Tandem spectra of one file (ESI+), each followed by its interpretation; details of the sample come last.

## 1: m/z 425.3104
• 288.921[82]
• 233.178[71]
• 220.933[68]
• 175.133[254] C9H19O3+
• 117.091[999] C6H13O2+
• 115.075[166] C6H11O2+
• 107.085[62] C8H11+
• 97.065[80] C6H9O+
• 90.977[140]
• 83.050[53] C5H7O+
-> [M+H]+ of C21H44O8; best candidate, uncertain: PPG (7), CC(O)COC(C)COC(C)COC(C)COC(C)COC(C)COC(C)CO. Class: Organooxygen compounds. Confidence 0.67. RT 7.1 min.
Ranked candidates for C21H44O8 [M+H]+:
- PPG (7), CC(O)COC(C)COC(C)COC(C)COC(C)COC(C)COC(C)CO: 0.67
- CC(O)COCC(C)OCC(C)OCC(C)OCC(C)OCC(C)OCC(C)O: 0.07
- OCCCOCCCOCCCOCCCOCCCOCCCOCCCO: 0.06
- not listed: 0.20

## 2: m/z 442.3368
• 425.311[130] C21H45O8+ (loss of NH3)
• 251.185[60] C12H27O5+ (loss of C9H21NO3)
• 233.175[152] C12H25O4+
• 175.133[383] C9H19O3+
• 117.091[999] C6H13O2+
• 115.076[162] C6H11O2+
• 101.096[43] C6H13O+
• 99.081[57] C6H11O+
-> [M+NH4]+ of C21H44O8, probably PPG (7), CC(O)COC(C)COC(C)COC(C)COC(C)COC(C)COC(C)CO. Class: Organooxygen compounds. Confidence 0.76. RT 7.1 min.
Ranked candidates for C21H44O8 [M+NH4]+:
- PPG (7), CC(O)COC(C)COC(C)COC(C)COC(C)COC(C)COC(C)CO: 0.76
- CC(O)COCC(C)OCC(C)OCC(C)OCC(C)OCC(C)OCC(C)O: 0.04
- not listed: 0.20

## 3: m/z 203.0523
• 203.052[999] C12H11OS+ (precursor)
• 186.050[483] C12H10S+•
• 185.042[51] C12H9S+ (loss of H2O)
• 125.006[303] C6H5OS+ (loss of C6H6)
• 109.011[62] C6H5S+ (loss of C6H6O)
• 97.011[40] C5H5S+ (loss of C7H6O)
-> [M+H]+ of C12H10OS; best candidate, uncertain: Diphenylsulfoxide, [O-][S+](c1ccccc1)c1ccccc1. Class: Benzene and substituted derivatives. Confidence 0.66. RT 7.1 min.
Ranked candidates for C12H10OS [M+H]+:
- Diphenylsulfoxide, [O-][S+](c1ccccc1)c1ccccc1: 0.66
- not listed: 0.34

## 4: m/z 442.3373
• 425.311[170] C21H45O8+ (loss of NH3)
• 251.185[102] C12H27O5+ (loss of C9H21NO3)
• 233.175[185] C12H25O4+
• 215.128[61] C11H19O4+
• 175.133[285] C9H19O3+
• 121.076[116]
• 117.091[999] C6H13O2+
• 115.076[195] C6H11O2+
• 101.097[71] C6H13O+
• 99.081[63] C6H11O+
• 97.102[46] C7H13+
• 89.060[50] C4H9O2+ (*COC(C)CO)
-> [M+NH4]+ of C21H44O8, probably PPG (7), CC(O)COC(C)COC(C)COC(C)COC(C)COC(C)COC(C)CO. Class: Organooxygen compounds. Confidence 0.75. RT 7.2 min.
Ranked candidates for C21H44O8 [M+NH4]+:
- PPG (7), CC(O)COC(C)COC(C)COC(C)COC(C)COC(C)COC(C)CO: 0.75
- CC(O)COCC(C)OCC(C)OCC(C)OCC(C)OCC(C)OCC(C)O: 0.04
- not listed: 0.21

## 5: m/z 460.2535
• 425.217[816] C22H33O8+ (loss of H2O + NH3)
• 379.212[859] C21H31O6+ (loss of CH7NO3)
• 323.184[227]
• 305.174[121]
• 293.175[999] C17H25O4+ (loss of C5H13NO5)
• 279.159[137] C16H23O4+ (loss of C6H15NO5)
• 261.149[261]
• 251.164[179]
• 249.149[99] C15H21O3+
• 231.138[182] C15H19O2+
• 217.122[358] C14H17O2+
• 205.122[97] C13H17O2+
• 189.127[317] C13H17O+
• 175.112[905] C12H15O+
• 161.060[137] C10H9O2+
• 147.044[327] C9H7O2+
• 133.065[123] C9H9O+
• 131.071[102] C6H11O3+
• 121.065[106] C8H9O+
• 103.039[764] C4H7O3+
• 89.060[96] C4H9O2+
• 87.045[302] C4H7O2+
-> Likely formula C22H34O9 ([M+NH4]+, ion C22H38NO9+). Class: Benzene and substituted derivatives. Confidence 0.84. RT 7.5 min.

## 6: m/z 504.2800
• 469.243[369] C24H37O9+ (loss of H2O + NH3)
• 427.232[88] C22H35O8+ (loss of C2H7NO2)
• 423.238[307] C23H35O7+ (loss of CH7NO3)
• 349.202[148]
• 337.200[421]
• 305.175[135]
• 293.174[107]
• 279.159[121] C16H23O4+
• 261.149[279] C16H21O3+
• 219.138[106] C14H19O2+
• 217.122[393] C14H17O2+
• 189.127[136]
• 175.112[895] C12H15O+
• 147.065[88] C6H11O4+
• 147.044[302] C9H7O2+
• 133.086[89]
• 133.065[132] C9H9O+
• 131.070[361] C6H11O3+
• 121.065[117] C8H9O+
• 103.039[999] C4H7O3+
• 89.060[153] C4H9O2+
• 87.045[538] C4H7O2+
-> Likely formula C24H38O10 ([M+NH4]+, ion C24H42NO10+). Confidence 0.82. RT 7.6 min.

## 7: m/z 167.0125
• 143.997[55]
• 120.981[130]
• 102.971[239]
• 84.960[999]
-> Reads as calcium adduct ion (CaC5H7N2O2+). Confidence 0.89. RT 7.6 min.

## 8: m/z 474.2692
• 457.245[96] C23H37O9+ (loss of NH3)
• 325.201[168] C18H29O5+ (loss of C5H11NO4)
• 307.190[170] C18H27O4+ (loss of C5H13NO5)
• 293.175[87] C17H25O4+ (loss of C6H15NO5)
• 281.175[67] C16H25O4+ (loss of C7H15NO5)
• 263.164[167]
• 249.148[486] C15H21O3+
• 219.138[150] C14H19O2+
• 205.122[397] C13H17O2+
• 175.097[123] C8H15O4+
• 163.111[131] C11H15O+
• 161.096[82] C11H13O+
• 147.065[87] C6H11O4+
• 135.081[139] C9H11O+
• 133.086[82]
• 131.070[487] C6H11O3+
• 129.091[148] C7H13O2+
• 121.065[299] C8H9O+
• 103.039[999] C4H7O3+
• 89.060[166] C4H9O2+
• 87.045[708] C4H7O2+
• 85.065[204] C5H9O+
-> Tentative composition C23H40NO9+. Confidence 0.65. RT 7.6 min.

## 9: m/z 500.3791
• 483.352[48]
• 251.185[45]
• 233.175[166] C12H25O4+
• 175.133[421] C9H19O3+
• 117.091[999] C6H13O2+
• 115.076[131] C6H11O2+
• 101.097[52] C6H13O+
• 99.081[50] C6H11O+
• 97.065[40] C6H9O+
-> [M+NH4]+ of C24H50O9, probably PPG (8), CC(O)COC(C)COC(C)COC(C)COC(C)COC(C)COC(C)COC(C)CO. Class: Organooxygen compounds. Confidence 0.77. RT 7.6 min.
Ranked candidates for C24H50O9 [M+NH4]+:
- PPG (8), CC(O)COC(C)COC(C)COC(C)COC(C)COC(C)COC(C)COC(C)CO: 0.77
- OCCCOCCCOCCCOCCCOCCCOCCCOCCCOCCCO: 0.05
- CC(O)COC(C)COC(C)COC(C)COCC(C)OCC(C)OCC(C)OCC(C)O: 0.04
- not listed: 0.14

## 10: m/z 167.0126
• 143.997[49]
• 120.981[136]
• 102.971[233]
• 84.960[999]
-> Likely inorganic or metal-containing ion. Confidence 0.80. RT 7.7 min.

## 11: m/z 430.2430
• 395.206[469] C21H31O7+ (loss of H2O + NH3)
• 349.201[999]
• 293.174[151]
• 275.164[75]
• 263.164[442] C16H23O3+ (loss of C5H13NO5)
• 245.153[121]
• 243.138[86]
• 231.138[171] C15H19O2+ (loss of C6H17NO6)
• 213.127[71] C15H17O+
• 161.060[47] C10H9O2+
• 147.044[89] C9H7O2+
• 129.091[126] C7H13O2+
• 111.081[60] C7H11O+
• 103.039[166] C4H7O3+
• 87.045[150] C4H7O2+
• 83.086[93] C6H11+
-> Likely formula C21H32O8 ([M+NH4]+, ion C21H36NO8+). Confidence 0.78. RT 7.7 min.

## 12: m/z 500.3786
• 483.352[67]
• 291.216[43]
• 233.175[192] C12H25O4+
• 175.133[435] C9H19O3+
• 117.091[999] C6H13O2+
• 115.076[157] C6H11O2+
• 101.097[44] C6H13O+
• 99.081[46] C6H11O+
-> [M+NH4]+ of C24H50O9, probably PPG (8), CC(O)COC(C)COC(C)COC(C)COC(C)COC(C)COC(C)COC(C)CO. Class: Organooxygen compounds. Confidence 0.77. RT 7.8 min.
Ranked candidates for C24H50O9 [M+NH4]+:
- PPG (8), CC(O)COC(C)COC(C)COC(C)COC(C)COC(C)COC(C)COC(C)CO: 0.77
- OCCCOCCCOCCCOCCCOCCCOCCCOCCCOCCCO: 0.05
- CC(O)COC(C)COC(C)COC(C)COCC(C)OCC(C)OCC(C)OCC(C)O: 0.04
- not listed: 0.14

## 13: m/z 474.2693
• 439.232[606] C23H35O8+ (loss of H2O + NH3)
• 393.227[999]
• 337.201[134]
• 319.190[115]
• 307.190[785]
• 293.174[83]
• 289.179[64]
• 275.164[320]
• 245.153[203] C16H21O2+
• 243.138[74] C16H19O2+
• 231.138[594] C15H19O2+
• 213.127[171] C15H17O+
• 175.075[88] C11H11O2+
• 161.060[117] C10H9O2+
• 147.044[386] C9H7O2+
• 131.070[138] C6H11O3+
• 129.091[219] C7H13O2+
• 121.065[73] C8H9O+
• 111.081[123] C7H11O+
• 103.039[637] C4H7O3+
• 87.045[280] C4H7O2+
• 83.086[135] C6H11+
-> Likely formula C23H36O9 ([M+NH4]+, ion C23H40NO9+). Confidence 0.89. RT 7.8 min.

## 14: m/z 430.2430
• 395.206[587] C21H31O7+ (loss of H2O + NH3)
• 349.201[999] C20H29O5+ (loss of CH7NO3)
• 293.175[143] C17H25O4+ (loss of C4H11NO4)
• 275.165[72]
• 265.106[102]
• 263.164[391] C16H23O3+ (loss of C5H13NO5)
• 245.153[75]
• 243.138[70]
• 231.138[194] C15H19O2+ (loss of C6H17NO6)
• 229.122[49] C15H17O2+
• 179.070[127] C10H11O3+
• 161.060[139] C10H9O2+
• 159.044[87] C10H7O2+
• 147.044[253] C9H7O2+
• 129.091[129] C7H13O2+
• 111.081[60] C7H11O+
• 103.039[143] C4H7O3+
• 87.045[133] C4H7O2+
• 83.086[55] C6H11+
-> Likely formula C21H32O8 ([M+NH4]+, ion C21H36NO8+). Confidence 0.79. RT 7.8 min.

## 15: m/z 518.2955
• 483.259[424] C25H39O9+ (loss of H2O + NH3)
• 437.253[537] C24H37O7+ (loss of CH7NO3)
• 363.216[160]
• 351.216[210]
• 319.190[150]
• 293.174[95]
• 275.164[529]
• 245.153[111] C16H21O2+
• 231.138[768] C15H19O2+
• 213.127[205] C15H17O+
• 175.075[104] C11H11O2+
• 147.065[89] C6H11O4+
• 147.044[518] C9H7O2+
• 131.070[258] C6H11O3+
• 129.091[149] C7H13O2+
• 121.065[102] C8H9O+
• 111.081[92] C7H11O+
• 103.076[99] C5H11O2+
• 103.039[999] C4H7O3+
• 89.060[90] C4H9O2+
• 87.045[379] C4H7O2+
• 83.086[121] C6H11+
-> Likely formula C25H40O10 ([M+NH4]+, ion C25H44NO10+). Confidence 0.89. RT 7.9 min.

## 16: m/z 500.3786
• 313.241[74]
• 313.210[83]
• 281.303[63]
• 233.175[275] C12H25O4+
• 175.133[457] C9H19O3+
• 119.086[56] C9H11+
• 117.091[999] C6H13O2+
• 115.076[293] C6H11O2+
• 101.096[129] C6H13O+
• 99.081[110] C6H11O+
-> [M+NH4]+ of C24H50O9, probably PPG (8), CC(O)COC(C)COC(C)COC(C)COC(C)COC(C)COC(C)COC(C)CO. Class: Organooxygen compounds. Confidence 0.75. RT 7.9 min.
Ranked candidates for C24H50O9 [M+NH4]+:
- PPG (8), CC(O)COC(C)COC(C)COC(C)COC(C)COC(C)COC(C)COC(C)CO: 0.75
- OCCCOCCCOCCCOCCCOCCCOCCCOCCCOCCCO: 0.05
- CC(O)COC(C)COC(C)COC(C)COCC(C)OCC(C)OCC(C)OCC(C)O: 0.04
- not listed: 0.16

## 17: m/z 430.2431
• 395.206[732] C21H31O7+ (loss of H2O + NH3)
• 377.196[54] C21H29O6+ (loss of 2 H2O + NH3)
• 349.201[999]
• 293.175[183] C17H25O4+ (loss of C4H11NO4)
• 275.164[101]
• 265.109[44]
• 263.164[381] C16H23O3+ (loss of C5H13NO5)
• 245.154[96]
• 243.138[44]
• 231.138[248] C15H19O2+ (loss of C6H17NO6)
• 229.124[57]
• 179.071[44] C10H11O3+
• 161.060[53] C10H9O2+
• 147.044[137] C9H7O2+
• 135.081[54] C9H11O+
• 129.091[217] C7H13O2+
• 121.065[41] C8H9O+
• 111.081[110] C7H11O+
• 103.039[181] C4H7O3+
• 87.045[188] C4H7O2+
• 83.086[104] C6H11+
-> Likely formula C21H32O8 ([M+NH4]+, ion C21H36NO8+). Confidence 0.79. RT 7.9 min.

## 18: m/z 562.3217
• 527.285[299]
• 481.279[197]
• 363.216[145]
• 319.190[180]
• 293.174[77]
• 275.164[437]
• 231.138[689] C15H19O2+
• 213.127[93] C15H17O+
• 175.097[80] C8H15O4+
• 165.055[90] C9H9O3+
• 147.065[93] C6H11O4+
• 147.044[759] C9H7O2+
• 133.086[66]
• 131.070[158] C6H11O3+
• 129.091[92] C7H13O2+
• 121.065[110] C8H9O+
• 111.081[62] C7H11O+
• 103.076[93] C5H11O2+
• 103.039[999] C4H7O3+
• 89.060[104] C4H9O2+
• 87.045[320] C4H7O2+
• 83.086[65] C6H11+
-> Likely formula C27H44O11 ([M+NH4]+, ion C27H48NO11+). Confidence 0.88. RT 7.9 min.

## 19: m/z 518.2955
• 483.259[684] C25H39O9+ (loss of H2O + NH3)
• 437.253[572] C24H37O7+ (loss of CH7NO3)
• 381.227[73]
• 363.217[196]
• 351.217[232] C20H31O5+ (loss of C5H13NO5)
• 319.190[163]
• 307.190[88]
• 293.174[115]
• 275.164[442] C17H23O3+
• 245.153[83] C16H21O2+
• 231.138[755] C15H19O2+
• 165.054[130] C9H9O3+
• 161.060[98] C10H9O2+
• 147.044[999] C9H7O2+
• 131.070[243] C6H11O3+
• 129.091[134] C7H13O2+
• 121.065[125] C8H9O+
• 103.076[95] C5H11O2+
• 103.039[886] C4H7O3+
• 89.060[89] C4H9O2+
• 87.045[332] C4H7O2+
• 83.086[77] C6H11+
-> Likely formula C25H40O10 ([M+NH4]+, ion C25H44NO10+). Confidence 0.89. RT 8.0 min.

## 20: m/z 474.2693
• 439.232[999] C23H35O8+ (loss of H2O + NH3)
• 421.221[89]
• 393.227[736] C22H33O6+ (loss of CH7NO3)
• 337.201[85]
• 319.189[74]
• 307.190[388]
• 275.164[165]
• 245.154[111] C16H21O2+
• 231.138[375] C15H19O2+
• 197.117[82] C11H17O3+
• 179.107[70] C11H15O2+
• 161.060[81] C10H9O2+
• 147.044[200] C9H7O2+
• 135.080[100] C9H11O+
• 131.070[87] C6H11O3+
• 129.091[294] C7H13O2+
• 121.065[142] C8H9O+
• 111.081[184] C7H11O+
• 103.039[475] C4H7O3+
• 89.060[66] C4H9O2+
• 87.045[284] C4H7O2+
• 83.086[205] C6H11+
-> Likely formula C23H36O9 ([M+NH4]+, ion C23H40NO9+). Confidence 0.88. RT 8.0 min.

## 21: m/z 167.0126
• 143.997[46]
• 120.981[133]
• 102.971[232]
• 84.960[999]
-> Likely inorganic or metal-containing ion. Confidence 0.80. RT 8.0 min.

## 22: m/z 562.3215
• 527.285[475] C27H43O10+ (loss of H2O + NH3)
• 481.280[309] C26H41O8+ (loss of CH7NO3)
• 395.243[74] C22H35O6+ (loss of C5H13NO5)
• 363.216[211]
• 319.190[233]
• 293.175[91] C17H25O4+
• 275.164[498]
• 231.138[741] C15H19O2+
• 175.097[100] C8H15O4+
• 165.054[103] C9H9O3+
• 161.060[60] C10H9O2+
• 147.065[110] C6H11O4+
• 147.044[861] C9H7O2+
• 133.086[75]
• 131.070[152] C6H11O3+
• 129.091[100] C7H13O2+
• 121.065[114] C8H9O+
• 111.081[61] C7H11O+
• 103.076[102] C5H11O2+
• 103.039[999] C4H7O3+
• 89.060[122] C4H9O2+
• 87.045[354] C4H7O2+
-> Likely formula C27H44O11 ([M+NH4]+, ion C27H48NO11+). Confidence 0.88. RT 8.0 min.

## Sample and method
Source given for the study: environmental samples
Acquired on: Q Exactive
Preparation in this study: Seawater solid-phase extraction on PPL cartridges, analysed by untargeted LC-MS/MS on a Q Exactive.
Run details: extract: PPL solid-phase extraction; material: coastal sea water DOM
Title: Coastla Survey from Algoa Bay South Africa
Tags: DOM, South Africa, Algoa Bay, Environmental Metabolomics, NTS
